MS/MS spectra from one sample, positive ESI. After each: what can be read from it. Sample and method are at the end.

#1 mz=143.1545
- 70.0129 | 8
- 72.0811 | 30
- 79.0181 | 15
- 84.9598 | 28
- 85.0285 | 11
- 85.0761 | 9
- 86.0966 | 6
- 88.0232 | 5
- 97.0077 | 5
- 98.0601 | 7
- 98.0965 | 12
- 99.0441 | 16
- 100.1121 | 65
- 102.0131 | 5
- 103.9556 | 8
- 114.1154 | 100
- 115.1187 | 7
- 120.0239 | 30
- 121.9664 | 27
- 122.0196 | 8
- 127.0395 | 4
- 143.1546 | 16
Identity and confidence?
Likely formula C8H18N2 ([M+H]+, ion C8H19N2+). (p = 0.84). RT = 3.6 min.
Peak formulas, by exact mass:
  m/z 143.1546 C8H19N2+ (precursor)
  m/z 100.1121 C6H14N+ loss of C2H5N
  m/z 98.0965 C6H12N+ loss of C2H7N
  m/z 86.0966 C5H12N+ loss of C3H7N
  m/z 85.0761 C4H9N2+ loss of C4H10
  m/z 72.0811 C4H10N+ loss of C4H9N

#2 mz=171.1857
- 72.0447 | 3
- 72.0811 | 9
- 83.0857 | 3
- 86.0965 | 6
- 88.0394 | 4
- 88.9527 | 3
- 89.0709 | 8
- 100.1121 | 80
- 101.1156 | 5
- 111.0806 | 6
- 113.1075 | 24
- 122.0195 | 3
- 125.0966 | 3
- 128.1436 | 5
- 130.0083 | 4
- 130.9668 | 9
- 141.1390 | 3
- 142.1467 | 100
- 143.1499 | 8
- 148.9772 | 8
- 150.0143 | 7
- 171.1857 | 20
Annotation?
Likely formula C10H22N2 ([M+H]+, ion C10H23N2+). (p = 0.87). RT = 3.7 min.
Peak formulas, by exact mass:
  m/z 171.1857 C10H23N2+ (precursor)
  m/z 128.1436 C8H18N+ loss of C2H5N
  m/z 113.1075 C6H13N2+ loss of C4H10
  m/z 100.1121 C6H14N+ loss of C4H9N
  m/z 86.0965 C5H12N+ loss of C5H11N
  m/z 72.0811 C4H10N+ loss of C6H13N
Chance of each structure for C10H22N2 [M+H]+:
  0.17 N,N,N',N'-tetraethylethene-1,2-diamine, CCN(C=CN(CC)CC)CC
  0.83 not listed

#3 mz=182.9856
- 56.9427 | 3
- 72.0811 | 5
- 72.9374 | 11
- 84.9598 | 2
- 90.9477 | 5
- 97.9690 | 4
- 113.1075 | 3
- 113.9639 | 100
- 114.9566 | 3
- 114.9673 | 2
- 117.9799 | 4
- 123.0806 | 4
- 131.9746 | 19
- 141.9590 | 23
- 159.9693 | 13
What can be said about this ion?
Likely inorganic or metal-containing ion. (p = 0.80). RT = 3.7 min

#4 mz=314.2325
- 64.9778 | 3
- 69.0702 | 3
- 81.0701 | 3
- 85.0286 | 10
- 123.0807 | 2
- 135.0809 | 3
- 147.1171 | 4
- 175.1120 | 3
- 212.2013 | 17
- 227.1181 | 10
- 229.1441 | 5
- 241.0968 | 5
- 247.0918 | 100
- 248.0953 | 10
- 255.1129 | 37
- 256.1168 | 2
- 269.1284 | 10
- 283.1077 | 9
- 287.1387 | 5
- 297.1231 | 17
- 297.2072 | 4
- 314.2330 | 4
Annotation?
The ion is C17H32NO4+. A better scan would help confirm this. Some main peaks are unassigned, so the spectrum may be mixed. RT = 3.7 min

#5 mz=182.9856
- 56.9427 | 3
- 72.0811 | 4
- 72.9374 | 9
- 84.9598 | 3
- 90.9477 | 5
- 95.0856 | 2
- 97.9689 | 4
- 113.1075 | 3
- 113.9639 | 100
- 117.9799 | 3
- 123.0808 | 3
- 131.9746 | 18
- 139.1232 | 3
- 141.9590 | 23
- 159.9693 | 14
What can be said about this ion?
Likely inorganic or metal-containing ion. (p = 0.80). RT = 4.0 min

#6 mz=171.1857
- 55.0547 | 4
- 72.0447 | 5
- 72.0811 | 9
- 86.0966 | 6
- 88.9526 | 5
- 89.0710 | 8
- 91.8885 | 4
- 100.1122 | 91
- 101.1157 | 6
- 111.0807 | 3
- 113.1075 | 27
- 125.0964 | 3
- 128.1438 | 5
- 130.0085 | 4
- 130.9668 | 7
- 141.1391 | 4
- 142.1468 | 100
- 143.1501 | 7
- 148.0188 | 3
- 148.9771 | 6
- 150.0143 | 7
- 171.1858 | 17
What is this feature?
Likely formula C10H22N2 ([M+H]+, ion C10H23N2+). (p = 0.88). RT = 4.0 min.
Peak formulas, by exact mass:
  m/z 171.1858 C10H23N2+ (precursor)
  m/z 128.1438 C8H18N+ loss of C2H5N
  m/z 113.1075 C6H13N2+ loss of C4H10
  m/z 100.1122 C6H14N+ loss of C4H9N
  m/z 86.0966 C5H12N+ loss of C5H11N
  m/z 72.0811 C4H10N+ loss of C6H13N
Chance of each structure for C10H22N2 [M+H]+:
  0.17 N,N,N',N'-tetraethylethene-1,2-diamine, CCN(C=CN(CC)CC)CC
  0.83 not listed

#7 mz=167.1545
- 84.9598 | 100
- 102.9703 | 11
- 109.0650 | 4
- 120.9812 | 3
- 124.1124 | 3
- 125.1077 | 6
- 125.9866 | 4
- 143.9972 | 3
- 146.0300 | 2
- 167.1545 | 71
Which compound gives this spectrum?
Ion formula probably C10H19N2+. The call may need more than this one scan. Some main peaks are unassigned, so the spectrum may be mixed. RT = 4.0 min

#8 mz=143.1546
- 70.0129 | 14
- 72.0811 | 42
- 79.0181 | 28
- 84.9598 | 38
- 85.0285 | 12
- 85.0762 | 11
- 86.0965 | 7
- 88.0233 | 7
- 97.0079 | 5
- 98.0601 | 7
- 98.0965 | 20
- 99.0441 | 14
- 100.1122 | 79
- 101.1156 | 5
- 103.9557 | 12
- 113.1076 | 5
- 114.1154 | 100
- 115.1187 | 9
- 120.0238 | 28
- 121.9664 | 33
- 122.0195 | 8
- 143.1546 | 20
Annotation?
Likely formula C8H18N2 ([M+H]+, ion C8H19N2+). (p = 0.84). RT = 4.0 min.
Peak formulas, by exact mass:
  m/z 143.1546 C8H19N2+ (precursor)
  m/z 113.1076 C6H13N2+ loss of C2H6
  m/z 100.1122 C6H14N+ loss of C2H5N
  m/z 98.0965 C6H12N+ loss of C2H7N
  m/z 86.0965 C5H12N+ loss of C3H7N
  m/z 85.0762 C4H9N2+ loss of C4H10
  m/z 72.0811 C4H10N+ loss of C4H9N

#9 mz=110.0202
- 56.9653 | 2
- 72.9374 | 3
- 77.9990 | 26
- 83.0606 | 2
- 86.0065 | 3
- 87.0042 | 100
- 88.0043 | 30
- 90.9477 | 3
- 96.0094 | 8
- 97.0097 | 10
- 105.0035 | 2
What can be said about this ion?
Reads as magnesium adduct ion (MgC2H4N3O+). (p = 0.91). RT = 4.1 min

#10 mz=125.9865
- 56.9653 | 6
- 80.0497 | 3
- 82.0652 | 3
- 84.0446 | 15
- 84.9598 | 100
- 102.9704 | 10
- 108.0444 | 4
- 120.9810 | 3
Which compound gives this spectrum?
Reads as calcium adduct ion (CaC3H4NO2+). (p = 0.65). RT = 4.2 min

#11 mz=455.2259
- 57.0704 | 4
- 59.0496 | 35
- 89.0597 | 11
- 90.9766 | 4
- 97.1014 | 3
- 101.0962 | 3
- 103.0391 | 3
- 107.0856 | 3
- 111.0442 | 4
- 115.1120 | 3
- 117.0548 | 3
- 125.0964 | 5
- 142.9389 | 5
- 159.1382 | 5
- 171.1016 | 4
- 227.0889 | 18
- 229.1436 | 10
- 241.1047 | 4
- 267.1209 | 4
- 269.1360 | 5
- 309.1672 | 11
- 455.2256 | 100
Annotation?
Likely formula C21H36O9 ([M+Na]+, ion C21H36NaO9+). (p = 0.74). RT = 4.2 min.
Peak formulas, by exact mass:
  m/z 455.2256 C21H36NaO9+ (precursor)
  m/z 309.1672 C15H26NaO5+ loss of C6H10O4
  m/z 269.1360 C12H22NaO5+ loss of C9H14O4
  m/z 267.1209 C12H20NaO5+ loss of C9H16O4
  m/z 241.1047 C10H18NaO5+
  m/z 229.1436 C12H21O4+
  m/z 227.0889 C9H16NaO5+
  m/z 171.1016 C9H15O3+
  m/z 159.1382 C9H19O2+
  m/z 125.0964 C8H13O+
  m/z 117.0548 C5H9O3+
  m/z 115.1120 C7H15O+
  m/z 111.0442 C6H7O2+
  m/z 107.0856 C8H11+
  m/z 103.0391 C4H7O3+
  m/z 101.0962 C6H13O+
  m/z 97.1014 C7H13+
  m/z 89.0597 C4H9O2+
  m/z 59.0496 C3H7O+
  m/z 57.0704 C4H9+

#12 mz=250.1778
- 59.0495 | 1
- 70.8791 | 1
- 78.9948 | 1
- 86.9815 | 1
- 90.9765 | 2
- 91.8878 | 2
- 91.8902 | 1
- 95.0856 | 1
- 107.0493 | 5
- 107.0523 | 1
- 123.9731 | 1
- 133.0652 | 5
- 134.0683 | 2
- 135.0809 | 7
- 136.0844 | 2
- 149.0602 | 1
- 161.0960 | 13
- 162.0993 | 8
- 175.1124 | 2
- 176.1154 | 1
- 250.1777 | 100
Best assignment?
The ion is C13H25NNaO2+. This ion alone may not settle the call. RT = 4.2 min

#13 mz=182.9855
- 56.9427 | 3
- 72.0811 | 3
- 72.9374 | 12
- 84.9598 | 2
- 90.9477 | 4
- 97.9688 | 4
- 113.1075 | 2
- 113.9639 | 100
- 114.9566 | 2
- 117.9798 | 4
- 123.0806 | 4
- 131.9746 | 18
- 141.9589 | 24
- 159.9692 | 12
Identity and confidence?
Likely inorganic or metal-containing ion. (p = 0.80). RT = 4.2 min

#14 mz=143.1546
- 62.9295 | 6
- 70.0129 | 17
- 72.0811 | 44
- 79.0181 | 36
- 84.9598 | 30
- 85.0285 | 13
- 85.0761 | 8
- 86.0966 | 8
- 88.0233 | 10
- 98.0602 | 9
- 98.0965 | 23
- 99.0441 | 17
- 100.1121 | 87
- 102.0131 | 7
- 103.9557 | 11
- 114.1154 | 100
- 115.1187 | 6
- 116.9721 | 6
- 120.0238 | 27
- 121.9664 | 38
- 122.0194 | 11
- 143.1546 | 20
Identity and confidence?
Likely formula C8H18N2 ([M+H]+, ion C8H19N2+). (p = 0.84). RT = 4.2 min.
Peak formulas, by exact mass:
  m/z 143.1546 C8H19N2+ (precursor)
  m/z 100.1121 C6H14N+ loss of C2H5N
  m/z 98.0965 C6H12N+ loss of C2H7N
  m/z 86.0966 C5H12N+ loss of C3H7N
  m/z 85.0761 C4H9N2+ loss of C4H10
  m/z 72.0811 C4H10N+ loss of C4H9N

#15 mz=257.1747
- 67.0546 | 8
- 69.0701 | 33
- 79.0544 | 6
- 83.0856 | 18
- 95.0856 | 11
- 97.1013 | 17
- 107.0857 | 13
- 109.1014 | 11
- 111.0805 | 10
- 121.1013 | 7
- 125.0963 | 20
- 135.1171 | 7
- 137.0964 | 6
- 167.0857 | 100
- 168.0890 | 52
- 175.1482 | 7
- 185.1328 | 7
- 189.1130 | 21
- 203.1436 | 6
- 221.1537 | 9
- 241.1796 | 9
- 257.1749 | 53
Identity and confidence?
Ion formula probably C14H25O4+. RT = 4.2 min

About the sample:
Source: Homo sapiens
Instrument: Q Exactive
Study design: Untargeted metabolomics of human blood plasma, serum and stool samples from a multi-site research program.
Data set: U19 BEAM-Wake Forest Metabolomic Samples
